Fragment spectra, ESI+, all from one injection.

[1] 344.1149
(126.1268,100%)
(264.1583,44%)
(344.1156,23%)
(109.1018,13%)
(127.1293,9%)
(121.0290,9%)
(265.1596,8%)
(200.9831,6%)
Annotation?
Mass differences fit SO3 to 264.1583. Small ions: 126.1268 C8H16N+, 109.1018 C8H13+. Candidate ion formulas, none certain: C15H22NO6S+ (score 0.42, explains 72%). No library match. Eluted at 166 s.

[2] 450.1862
(391.1142,100%) <C14H25NaO9P+ (loss of C3H9N)>
(104.1055,27%) <C5H14NO+>
(146.9810,25%) <C2H5NaO4P+>
(392.1163,22%)
(267.1246,20%)
(245.1394,15%) <C12H21O5+>
(450.1863,8%) <C17H34NNaO9P+ precursor>
(176.9942,7%)
(211.0883,5%)
(166.0895,5%)
(105.1086,4%)
(189.1178,4%)
(347.0851,4%) <C12H21NaO8P+>
Best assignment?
Likely the lipid LPC 9:1;O2 (C17H34NO9P, [M+Na]+). This scan alone may not settle the call. Eluted at 173 s.

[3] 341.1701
(180.0646,100%) <C9H10NO3+>
(138.0541,32%) <C7H8NO2+>
(198.0739,23%) <C9H12NO4+>
(126.1281,15%) <C8H16N+>
(181.0686,13%)
(152.0678,9%)
(264.1575,8%) <C15H22NO3+ (loss of CH3NO3)>
(190.0703,6%) <C7H12NO5+>
(181.0335,5%)
(138.0206,5%)
(110.0620,4%)
Identity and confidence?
Tentative composition C16H25N2O6+. Eluted at 174 s.

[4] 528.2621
(277.0670,100%) <C18H13OS+>
(126.0231,12%)
(474.2426,11%)
(277.0276,10%)
(331.1992,10%)
(349.2157,9%)
(208.0661,9%)
(492.2302,8%)
(367.2268,8%)
(145.1015,7%) <C11H13+>
(161.0898,7%)
(385.2373,7%)
(510.2433,7%)
(273.0768,6%)
(278.0748,6%)
(157.1017,6%) <C12H13+>
(109.1002,6%) <C8H13+>
(321.2208,6%) <C23H29O+>
What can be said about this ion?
Ion formula C26H42NO8S+; adduct and structure open. Class: Steroids and steroid derivatives. This scan alone may not settle the call. Eluted at 185 s.

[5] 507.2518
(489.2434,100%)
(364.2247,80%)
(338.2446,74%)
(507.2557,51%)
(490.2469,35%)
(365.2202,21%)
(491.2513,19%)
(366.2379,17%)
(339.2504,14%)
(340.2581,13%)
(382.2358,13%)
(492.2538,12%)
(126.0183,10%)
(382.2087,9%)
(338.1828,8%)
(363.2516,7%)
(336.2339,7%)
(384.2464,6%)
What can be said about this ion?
Mass differences fit H2O to 489.2434. Small ions: 126.0183 C5H4NO3+. Candidate ion formulas, none certain: C26H39N2O6S+ (score 0.19, explains 91%). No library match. Eluted at 189 s.

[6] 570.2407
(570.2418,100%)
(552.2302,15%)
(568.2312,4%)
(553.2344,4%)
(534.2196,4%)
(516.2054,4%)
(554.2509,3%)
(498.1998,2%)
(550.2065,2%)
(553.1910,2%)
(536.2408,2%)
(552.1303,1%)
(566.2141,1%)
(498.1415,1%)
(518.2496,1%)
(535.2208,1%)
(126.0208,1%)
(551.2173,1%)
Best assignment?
Mass differences fit H2O to 552.2302, 2 H2O to 534.2196, 3 H2O to 516.2054. Candidate ion formulas, none certain: C29H36N3O9+ (score 0.25, explains 58%). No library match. Eluted at 212 s.

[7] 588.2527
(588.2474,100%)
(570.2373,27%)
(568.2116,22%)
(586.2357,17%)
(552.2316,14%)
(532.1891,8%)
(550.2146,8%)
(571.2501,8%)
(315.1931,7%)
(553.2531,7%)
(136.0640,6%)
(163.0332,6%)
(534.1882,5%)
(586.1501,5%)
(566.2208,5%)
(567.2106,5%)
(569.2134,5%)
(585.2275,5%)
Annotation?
Mass differences fit 2 H2O to 552.2316, C4H8 to 532.1891. No formula scored well. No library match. Eluted at 214 s.

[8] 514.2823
(353.2454,100%) <C24H33O2+>
(335.2344,80%) <C24H31O+>
(126.0213,61%) <C2H8NO3S+>
(208.0633,55%) <C7H14NO4S+>
(227.1432,50%) <C16H19O+>
(371.2512,36%)
(209.1322,32%) <C16H17+>
(185.1295,32%)
(478.2676,31%)
(325.2489,31%) <C23H33O+>
(460.2518,31%) <C26H38NO4S+ (loss of 3 H2O)>
(213.1627,29%) <C16H21+>
(211.1484,28%) <C16H19+>
(199.1459,27%) <C15H19+>
(354.2527,26%)
(241.1599,26%)
(229.1586,24%) <C16H21O+>
(317.2226,24%)
Identity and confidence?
[M+H]+ of C26H43NO7S; best candidate, uncertain: 7-oxo-taurodeoxycholate, CC(CCC(=O)NCCS(=O)(=O)O)C1CCC2C3C(=O)CC4CC(O)CCC4(C)C3CC(O)C12C. Class: Steroids and steroid derivatives. Eluted at 215 s.
Candidates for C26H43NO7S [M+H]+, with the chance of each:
- 7-oxo-taurodeoxycholate, CC(CCC(=O)NCCS(=O)(=O)O)C1CCC2C3C(=O)CC4CC(O)CCC4(C)C3CC(O)C12C (0.66)
- not listed (0.34)

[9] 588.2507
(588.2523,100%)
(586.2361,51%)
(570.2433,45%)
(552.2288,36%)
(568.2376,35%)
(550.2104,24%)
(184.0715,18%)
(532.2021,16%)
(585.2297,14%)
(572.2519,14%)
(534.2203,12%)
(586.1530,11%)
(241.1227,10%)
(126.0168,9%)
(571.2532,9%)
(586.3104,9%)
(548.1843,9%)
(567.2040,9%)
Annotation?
Mass differences fit 2 H2O to 552.2288, 3 H2O to 534.2203. Candidate ion formulas, none certain: C22H43N3O13P+ (score 0.14, explains 67%). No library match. Eluted at 216 s.

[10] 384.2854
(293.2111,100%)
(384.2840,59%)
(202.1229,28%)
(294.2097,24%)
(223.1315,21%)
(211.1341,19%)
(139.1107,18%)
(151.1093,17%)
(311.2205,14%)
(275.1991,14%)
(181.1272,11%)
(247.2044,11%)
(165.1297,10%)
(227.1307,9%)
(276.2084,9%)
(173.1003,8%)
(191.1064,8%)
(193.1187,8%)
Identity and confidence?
Candidate ion formulas, none certain: C20H38N3O4+ (score 0.24, explains 74%). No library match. Eluted at 250 s.

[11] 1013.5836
(480.2785,100%)
(462.2666,87%)
(498.2849,74%)
(337.2517,26%)
(481.2792,24%)
(499.2923,23%)
(463.2703,23%)
(482.2841,15%)
(464.2708,14%)
(338.2571,9%)
(516.3044,8%)
(500.2935,8%)
(355.2656,7%) <C21H39O2S+>
(538.2833,7%)
(309.2605,6%) <C20H37S+>
(516.2769,6%)
(462.1839,4%)
(465.2921,4%)
Identity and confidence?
Tentative composition C52H89N2O13S2+. Another ion of the same compound would help confirm this. Eluted at 256 s.

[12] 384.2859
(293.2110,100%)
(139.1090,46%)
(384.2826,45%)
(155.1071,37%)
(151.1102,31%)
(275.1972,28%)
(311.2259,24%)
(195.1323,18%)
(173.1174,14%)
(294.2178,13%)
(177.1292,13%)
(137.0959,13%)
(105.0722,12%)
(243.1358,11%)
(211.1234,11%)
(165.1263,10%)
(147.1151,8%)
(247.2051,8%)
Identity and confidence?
Small ions: 155.1071 C9H15O2+. Candidate ion formulas, none certain: C20H38N3O4+ (score 0.12, explains 79%). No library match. Eluted at 261 s.

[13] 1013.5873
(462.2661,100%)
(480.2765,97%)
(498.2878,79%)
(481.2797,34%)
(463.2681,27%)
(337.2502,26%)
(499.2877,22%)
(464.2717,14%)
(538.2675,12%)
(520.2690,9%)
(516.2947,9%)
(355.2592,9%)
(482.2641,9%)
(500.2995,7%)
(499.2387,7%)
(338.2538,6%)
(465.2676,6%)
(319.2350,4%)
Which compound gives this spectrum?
Tentative composition C52H89N2O13S2+. Another ion of the same compound would help confirm this. Eluted at 261 s.

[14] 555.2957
(475.3377,100%) <C27H48NaO5+ (loss of SO3)>
(457.3279,36%) <C27H46NaO4+ (loss of H2O4S)>
(476.3421,31%)
(439.3160,12%)
(502.2982,9%)
(458.3304,9%)
(377.2821,8%)
(267.2078,6%)
(477.3426,5%)
(159.1190,4%) <C9H19S+>
What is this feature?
Tentatively 5b-Cyprinol sulfate, CC(CCCC(CO)COS(=O)(=O)O)C1CCC2C3C(O)CC4CC(O)CCC4(C)C3CC(O)C12C or a related isomer (C27H48O8S, [M+Na]+). Eluted at 289 s.

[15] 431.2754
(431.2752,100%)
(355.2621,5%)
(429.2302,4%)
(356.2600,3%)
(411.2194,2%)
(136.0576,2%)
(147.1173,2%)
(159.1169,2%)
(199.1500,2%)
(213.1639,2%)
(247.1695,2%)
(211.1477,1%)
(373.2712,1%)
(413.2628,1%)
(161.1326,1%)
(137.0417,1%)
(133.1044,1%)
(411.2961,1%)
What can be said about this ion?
Tentative composition C24H40NaO5+. Eluted at 297 s.

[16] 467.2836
(351.3035,100%)
(369.3148,87%) <C26H41O+ (loss of H2O4S)>
(147.1166,76%) <C11H15+>
(243.2109,49%) <C18H27+>
(213.1634,45%) <C16H21+>
(161.1336,37%)
(145.1042,33%) <C8H17S+>
(159.1124,30%)
(187.1479,29%) <C14H19+>
(253.1918,29%)
(370.3199,28%)
(199.1469,28%) <C15H19+>
(231.1752,27%)
(107.0853,26%) <C8H11+>
(133.0992,26%)
(184.0721,25%)
(135.1124,25%)
(241.1945,23%) <C18H25+>
Identity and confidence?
Tentative composition C26H43O5S+. This scan alone may not settle the call. Eluted at 308 s.

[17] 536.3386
(184.0730,100%) <C5H15NO4P+>
(148.0036,18%)
(536.3445,18%)
(518.3268,11%) <C26H49NO7P+ (loss of H2O)>
(104.1058,10%) <C5H14NO+>
(145.1018,10%) <C11H13+>
(484.2476,10%)
(159.1139,10%)
(213.1656,10%)
(253.1951,9%) <C19H25+>
(457.3223,9%)
(255.2084,7%) <C19H27+>
(199.1509,7%)
(519.3041,6%) <C26H48O8P+ (loss of NH3)>
(124.9979,6%)
(147.1181,6%)
(171.1124,6%)
(185.1336,5%)
Identity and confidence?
Tentative composition C26H51NO8P+. This scan alone may not settle the call. Eluted at 313 s.

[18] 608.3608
(148.0030,100%)
(554.3259,25%)
(590.3461,11%) <C31H53NNaO6S+ (loss of H2O)>
(572.3373,11%)
(555.3326,10%)
(573.3435,7%)
(591.3600,6%)
(585.2774,6%)
(184.0705,5%)
(149.0046,4%)
What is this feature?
Tentative composition C31H55NNaO7S+. Another ion of the same compound would help confirm this. Eluted at 330 s.

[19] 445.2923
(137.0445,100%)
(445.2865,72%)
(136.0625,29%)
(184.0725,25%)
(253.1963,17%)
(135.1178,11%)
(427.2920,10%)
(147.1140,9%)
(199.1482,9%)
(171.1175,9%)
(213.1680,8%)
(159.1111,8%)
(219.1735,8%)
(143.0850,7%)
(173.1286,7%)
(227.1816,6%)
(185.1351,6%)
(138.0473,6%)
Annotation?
Small ions: 143.0850 C11H11+, 135.1178 C10H15+. No formula scored well. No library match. Eluted at 339 s.

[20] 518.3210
(146.9816,100%) <C2H5NaO4P+>
(313.2726,98%) <C19H37O3+>
(459.2473,42%) <C21H41NaO7P+ (loss of C3H9N)>
(184.0737,25%)
(337.2472,21%)
(314.2764,20%)
(227.1419,19%)
(462.2671,17%)
(208.0641,14%)
(518.3212,14%) <C24H50NNaO7P+ precursor>
(209.1305,14%)
(460.2489,12%)
(225.1602,11%)
(199.1425,11%)
(319.2411,11%)
(463.2698,8%)
(126.0199,8%)
(104.1063,8%) <C5H14NO+>
Annotation?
Tentatively the lipid LPC 16:0 (C24H50NO7P, [M+Na]+). Eluted at 348 s.

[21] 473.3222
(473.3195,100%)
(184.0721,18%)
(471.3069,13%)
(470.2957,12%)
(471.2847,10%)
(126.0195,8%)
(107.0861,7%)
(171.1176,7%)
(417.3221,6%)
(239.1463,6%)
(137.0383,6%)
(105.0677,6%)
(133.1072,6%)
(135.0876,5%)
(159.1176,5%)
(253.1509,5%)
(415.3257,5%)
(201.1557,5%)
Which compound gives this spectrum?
Small ions: 107.0861 C8H11+. No formula scored well. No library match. Eluted at 348 s.

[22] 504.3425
(445.2666,100%) <C21H43NaO6P+ (loss of C3H9N)>
(446.2709,23%)
(104.1068,19%) <C5H14NO+>
(146.9804,9%) <C2H5NaO4P+>
(504.3402,7%) <C24H52NNaO6P+ precursor>
Annotation?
Tentatively the lipid LPC O-16:0 (C24H52NO6P, [M+Na]+). Eluted at 360 s.

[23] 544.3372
(485.2654,100%) <C23H43NaO7P+ (loss of C3H9N)>
(104.1063,39%) <C5H14NO+>
(146.9805,28%) <C2H5NaO4P+>
(486.2647,24%)
(339.2856,22%)
(544.3380,9%) <C26H52NNaO7P+ precursor>
(142.9394,6%)
(340.2930,6%)
What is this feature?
C26H52NNaO7P+; most likely C26H52NO7P as [M+Na]+. No structure assigned. Class: Glycerophospholipids. Eluted at 363 s.

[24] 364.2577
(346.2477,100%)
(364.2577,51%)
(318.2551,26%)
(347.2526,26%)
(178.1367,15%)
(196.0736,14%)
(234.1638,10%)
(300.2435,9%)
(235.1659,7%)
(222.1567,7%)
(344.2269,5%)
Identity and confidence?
Mass differences fit H2O to 346.2477. Candidate ion formulas, none certain: C20H34N3O3+ (score 0.87, explains 47%). If right, neutral C20H33N3O3, [M+H]+. If C20H34N3O3+: main product ions: 346.2477 C20H32N3O2+, 318.2551 C19H32N3O+, 300.2435 C19H30N3+, 196.0736 C13H10NO+. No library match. Eluted at 375 s.

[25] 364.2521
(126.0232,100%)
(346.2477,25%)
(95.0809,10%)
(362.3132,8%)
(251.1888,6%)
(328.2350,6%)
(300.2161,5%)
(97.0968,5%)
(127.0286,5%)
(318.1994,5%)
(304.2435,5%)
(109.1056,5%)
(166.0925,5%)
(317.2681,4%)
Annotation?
Ion formula C18H38NO4S+; adduct and structure open. Eluted at 387 s.

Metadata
Source given for the study: animalia
Mass spectrometer: maXis
Preparation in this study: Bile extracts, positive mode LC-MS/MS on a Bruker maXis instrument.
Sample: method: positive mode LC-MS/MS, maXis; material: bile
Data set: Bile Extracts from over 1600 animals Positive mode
Keywords: Bile Acids, Animals, Bile Salts
